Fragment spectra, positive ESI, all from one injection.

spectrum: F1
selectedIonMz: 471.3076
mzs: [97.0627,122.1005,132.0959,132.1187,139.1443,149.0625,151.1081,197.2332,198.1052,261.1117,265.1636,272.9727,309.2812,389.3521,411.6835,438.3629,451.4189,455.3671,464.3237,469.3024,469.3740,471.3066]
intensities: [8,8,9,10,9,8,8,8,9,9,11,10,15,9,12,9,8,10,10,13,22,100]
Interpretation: Ion formula probably C27H44NaO5+. This ion alone may not settle the call. RT 8.9 min.

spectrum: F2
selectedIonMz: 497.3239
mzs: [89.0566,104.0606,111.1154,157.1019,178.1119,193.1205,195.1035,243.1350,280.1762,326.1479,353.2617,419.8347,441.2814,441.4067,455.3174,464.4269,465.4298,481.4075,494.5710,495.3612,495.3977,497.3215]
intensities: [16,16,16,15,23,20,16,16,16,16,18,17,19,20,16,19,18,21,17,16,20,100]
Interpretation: Ion formula probably C29H46NaO5+. This ion alone may not settle the call. Much of the strong signal is not assigned to this ion. RT 8.9 min.

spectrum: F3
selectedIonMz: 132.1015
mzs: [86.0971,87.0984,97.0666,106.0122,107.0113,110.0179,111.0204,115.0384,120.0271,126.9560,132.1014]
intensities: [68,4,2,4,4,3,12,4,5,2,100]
annotation: ["C5H12N+",null,null,null,null,null,null,null,null,null,"C6H14NO2+ (precursor)"]
Interpretation: Ion C6H14NO2+, likely [M+H]+ of C6H13NO2; structure open. Likely class: Carboxylic acids and derivatives. A better scan would help confirm this. RT 8.9 min.
Structure candidates for C6H13NO2 [M+H]+, most likely first: 0.12 Isoleucine, CCC(C)C(N)C(=O)O | 0.05 Leucine, CC(C)CC(N)C(=O)O | 0.83 none of these

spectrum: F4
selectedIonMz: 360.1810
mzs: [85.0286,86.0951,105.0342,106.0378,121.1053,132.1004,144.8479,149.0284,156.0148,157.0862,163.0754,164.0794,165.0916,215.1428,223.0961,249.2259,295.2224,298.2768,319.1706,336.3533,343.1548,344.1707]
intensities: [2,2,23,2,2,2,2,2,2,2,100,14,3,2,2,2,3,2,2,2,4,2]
annotation: [null,null,"C7H5O+",null,null,null,null,null,null,null,"C10H11O2+",null,null,null,null,null,null,null,null,null,"C20H23O5+",null]
Interpretation: [M+NH4]+ of C20H22O5; best candidate, uncertain: Di(propylene glycol) dibenzoate, CC(COCC(C)OC(=O)c1ccccc1)OC(=O)c1ccccc1. Likely class: Benzene and substituted derivatives. RT 8.9 min.
Structure candidates for C20H22O5 [M+NH4]+, most likely first: 0.61 Di(propylene glycol) dibenzoate, CC(COCC(C)OC(=O)c1ccccc1)OC(=O)c1ccccc1 | 0.14 2-(2-benzoyloxypropoxy)propyl benzoate, CC(COC(=O)c1ccccc1)OCC(C)OC(=O)c1ccccc1 | 0.06 2-(1-benzoyloxypropan-2-yloxy)propyl benzoate, CC(COC(=O)c1ccccc1)OC(C)COC(=O)c1ccccc1 | 0.04 3-(3-benzoyloxypropoxy)propyl benzoate, O=C(OCCCOCCCOC(=O)c1ccccc1)c1ccccc1 | 0.15 none of these

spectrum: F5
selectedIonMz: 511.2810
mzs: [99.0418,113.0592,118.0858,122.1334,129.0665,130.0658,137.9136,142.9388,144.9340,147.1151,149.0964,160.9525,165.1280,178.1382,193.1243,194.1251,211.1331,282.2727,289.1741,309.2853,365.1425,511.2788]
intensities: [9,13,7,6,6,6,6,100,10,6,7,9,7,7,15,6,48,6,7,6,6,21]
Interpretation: By mass alone: 165.1280 C11H17O+, 149.0964 C10H13O+, 130.0658 C9H8N+, 118.0858 C5H12NO2+. RT 8.9 min.

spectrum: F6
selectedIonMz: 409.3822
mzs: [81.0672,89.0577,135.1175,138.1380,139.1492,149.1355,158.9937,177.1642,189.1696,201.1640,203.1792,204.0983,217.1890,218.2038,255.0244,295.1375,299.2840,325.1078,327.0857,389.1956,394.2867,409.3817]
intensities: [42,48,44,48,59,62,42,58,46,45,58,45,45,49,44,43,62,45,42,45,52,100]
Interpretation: Ion formula probably C30H49+. A better scan would help confirm this. Much of the strong signal is not assigned to this ion. RT 9.3 min.

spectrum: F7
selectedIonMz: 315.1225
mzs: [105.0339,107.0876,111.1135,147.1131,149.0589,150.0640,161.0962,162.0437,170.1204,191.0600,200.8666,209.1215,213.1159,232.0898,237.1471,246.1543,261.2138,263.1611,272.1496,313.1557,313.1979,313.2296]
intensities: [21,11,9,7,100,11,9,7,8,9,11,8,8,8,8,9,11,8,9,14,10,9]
annotation: ["C7H5O+",null,null,null,"C9H9O2+",null,"C11H13O+",null,null,null,null,null,null,null,null,null,null,null,null,null,null,null]
Interpretation: Likely Diethylene glycol dibenzoate, O=C(OCCOCCOC(=O)c1ccccc1)c1ccccc1 or a close isomer (C18H18O5, [M+H]+). RT 9.3 min.
Structure candidates for C18H18O5 [M+H]+, most likely first: 0.43 Diethylene glycol dibenzoate, O=C(OCCOCCOC(=O)c1ccccc1)c1ccccc1 | 0.57 none of these

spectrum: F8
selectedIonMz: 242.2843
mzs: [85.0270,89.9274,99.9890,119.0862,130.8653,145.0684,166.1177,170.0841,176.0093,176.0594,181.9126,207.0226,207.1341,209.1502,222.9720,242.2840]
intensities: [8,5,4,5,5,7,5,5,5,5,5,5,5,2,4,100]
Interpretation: Ion formula probably C16H36N+. RT 9.3 min.

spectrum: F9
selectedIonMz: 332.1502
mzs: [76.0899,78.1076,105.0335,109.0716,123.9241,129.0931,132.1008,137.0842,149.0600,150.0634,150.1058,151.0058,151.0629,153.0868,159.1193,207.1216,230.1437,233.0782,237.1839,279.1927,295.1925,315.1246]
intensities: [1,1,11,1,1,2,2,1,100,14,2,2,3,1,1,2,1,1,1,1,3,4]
annotation: [null,null,"C7H5O+",null,null,null,null,null,"C9H9O2+",null,null,null,null,null,null,null,null,null,null,null,null,null]
Interpretation: Ion formula probably C18H22NO5+. This ion alone may not settle the call. RT 9.4 min.

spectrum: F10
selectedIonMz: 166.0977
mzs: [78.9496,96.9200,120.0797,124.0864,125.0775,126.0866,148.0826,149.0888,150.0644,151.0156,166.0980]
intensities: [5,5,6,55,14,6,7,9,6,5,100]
annotation: [null,null,null,"C6H10N3+",null,null,null,null,null,null,"C8H12N3O+ (precursor)"]
Interpretation: Ion C8H12N3O+, likely [M+H]+ of C8H11N3O; structure open. A better scan would help confirm this. RT 9.4 min.
Structure candidates for C8H11N3O [M+H]+, most likely first: 0.28 N-(4,6-dimethylpyrimidin-2-yl)acetamide, CC(=O)Nc1nc(C)cc(C)n1 | 0.04 N-(2,4-diaminophenyl)acetamide, CC(=O)Nc1ccc(N)cc1N | 0.68 none of these

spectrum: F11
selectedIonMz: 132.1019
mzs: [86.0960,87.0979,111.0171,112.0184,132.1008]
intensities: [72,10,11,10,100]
annotation: ["C5H12N+",null,null,null,"C6H14NO2+ (precursor)"]
Interpretation: Tentatively Leucine, CC(C)CC(N)C(=O)O or a related isomer (C6H13NO2, [M+H]+). Likely class: Carboxylic acids and derivatives. RT 9.5 min.
Structure candidates for C6H13NO2 [M+H]+, most likely first: 0.63 Leucine, CC(C)CC(N)C(=O)O | 0.06 Isoleucine, CCC(C)C(N)C(=O)O | 0.31 none of these

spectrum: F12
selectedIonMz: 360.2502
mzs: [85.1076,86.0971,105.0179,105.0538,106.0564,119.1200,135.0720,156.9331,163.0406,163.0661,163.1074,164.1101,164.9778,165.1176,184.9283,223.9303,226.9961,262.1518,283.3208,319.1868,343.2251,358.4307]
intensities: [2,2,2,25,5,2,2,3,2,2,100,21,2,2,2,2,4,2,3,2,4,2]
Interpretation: Formula candidates: C17H34N3O5+ (score 0.57, explains 38%). The first would be C17H33N3O5 as [M+H]+. Under C17H34N3O5+: main product ions: 163.1074 C6H15N2O3+, 105.0538 C4H9O3+. RT 9.6 min.

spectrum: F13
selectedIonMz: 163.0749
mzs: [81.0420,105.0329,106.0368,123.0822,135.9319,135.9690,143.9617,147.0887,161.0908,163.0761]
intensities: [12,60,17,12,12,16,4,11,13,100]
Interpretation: Composition C10H11O2+; not identified further. A better scan would help confirm this. RT 9.6 min.

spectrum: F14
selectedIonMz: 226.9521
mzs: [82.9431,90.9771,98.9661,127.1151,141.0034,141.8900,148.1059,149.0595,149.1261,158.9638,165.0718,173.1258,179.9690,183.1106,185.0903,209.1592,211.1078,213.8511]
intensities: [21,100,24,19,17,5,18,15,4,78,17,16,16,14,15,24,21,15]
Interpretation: Probably not a sample metabolite as such: salt cluster ion, C3HO4F3Na3+. A better scan would help confirm this. RT 9.9 min.

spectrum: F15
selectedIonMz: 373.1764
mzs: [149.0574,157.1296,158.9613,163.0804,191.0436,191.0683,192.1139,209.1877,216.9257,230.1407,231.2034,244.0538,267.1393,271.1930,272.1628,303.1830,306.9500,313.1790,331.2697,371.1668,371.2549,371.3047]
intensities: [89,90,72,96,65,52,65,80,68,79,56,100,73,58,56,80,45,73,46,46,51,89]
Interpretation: Ion formula probably C20H25N2O5+. RT 9.9 min.

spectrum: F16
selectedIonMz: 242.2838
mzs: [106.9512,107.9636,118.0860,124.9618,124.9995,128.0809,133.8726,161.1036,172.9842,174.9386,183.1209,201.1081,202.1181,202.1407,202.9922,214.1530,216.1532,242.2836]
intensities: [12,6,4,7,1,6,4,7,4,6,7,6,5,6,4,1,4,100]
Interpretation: Ion formula probably C16H36N+. A better scan would help confirm this. RT 9.9 min.

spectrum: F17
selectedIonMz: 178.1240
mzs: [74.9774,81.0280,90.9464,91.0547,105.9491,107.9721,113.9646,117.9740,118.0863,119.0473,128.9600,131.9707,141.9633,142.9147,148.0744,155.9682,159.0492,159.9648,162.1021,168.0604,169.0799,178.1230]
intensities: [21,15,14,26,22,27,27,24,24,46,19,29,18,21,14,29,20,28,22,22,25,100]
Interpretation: Composition C11H16NO+; not identified further. A better scan would help confirm this. Much of the strong signal is not assigned to this ion. RT 10.0 min.

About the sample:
Organism: Homo sapiens
Instrument: maXis
Preparation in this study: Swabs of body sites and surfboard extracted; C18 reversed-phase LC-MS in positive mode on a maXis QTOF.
Sample: material: skin swab: Head; method: C18 reversed phase, positive mode, maXis
Study: Surferbiome Ireland
